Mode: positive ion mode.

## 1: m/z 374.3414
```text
m=91.0547 i=100.0 = C7H7+
m=374.3414 i=34.3 = C25H44NO+ precursor
m=72.0815 i=24.2 = C4H10N+
m=114.1280 i=20.2 = C7H16N+
m=245.1484 i=16.6
m=315.2250 i=16.4
m=244.1449 i=13.2
m=153.0901 i=7.7
m=287.2314 i=6.4
m=73.0846 i=4.9
```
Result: Tentatively n-benzyloctadecanamide, CCCCCCCCCCCCCCCCCC(=O)NCc1ccccc1 or a related isomer (C25H43NO, [M+H]+). CE 27.5.
Candidates for C25H43NO [M+H]+, with the chance of each: n-benzyloctadecanamide, CCCCCCCCCCCCCCCCCC(=O)NCc1ccccc1 56%; something else 44%

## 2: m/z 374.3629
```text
m=374.3625 i=100.0 = C22H48NO3+ precursor
m=312.3259 i=41.3 = C20H42NO+ (C2H6O2 lost)
m=88.0762 i=28.3 = C4H10NO+
m=70.0659 i=26.9 = C4H8N+
m=102.0917 i=19.1 = C5H12NO+
m=57.0707 i=10.9 = C4H9+
m=71.0860 i=5.9 = C5H11+
m=58.0658 i=4.3 = C3H8N+
m=245.1481 i=4.3
m=72.0813 i=4.0 = C4H10N+
```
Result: Tentatively 2-[hexadecyl-[2-(2-hydroxyethoxy)ethyl]amino]ethanol, CCCCCCCCCCCCCCCCN(CCO)CCOCCO or a related isomer (C22H47NO3, [M+H]+). CE 27.5.
Candidates for C22H47NO3 [M+H]+, with the chance of each: 2-[hexadecyl-[2-(2-hydroxyethoxy)ethyl]amino]ethanol, CCCCCCCCCCCCCCCCN(CCO)CCOCCO 60%; something else 40%

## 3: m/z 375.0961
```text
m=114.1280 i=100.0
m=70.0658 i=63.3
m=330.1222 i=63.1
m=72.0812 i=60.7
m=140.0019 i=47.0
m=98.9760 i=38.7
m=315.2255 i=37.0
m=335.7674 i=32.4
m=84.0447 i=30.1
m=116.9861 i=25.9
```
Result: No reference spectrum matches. No confident formula. By mass alone: 114.1280 C7H16N+, 84.0447 C4H6NO+, 72.0812 C4H10N+, 70.0658 C4H8N+. CE 27.5.

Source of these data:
Source given for the study: Physcomitrium patens
Instrument: Q Exactive
Project: Reference metabolome of Physcomitrium patens, several tissues, redundant spectra removed
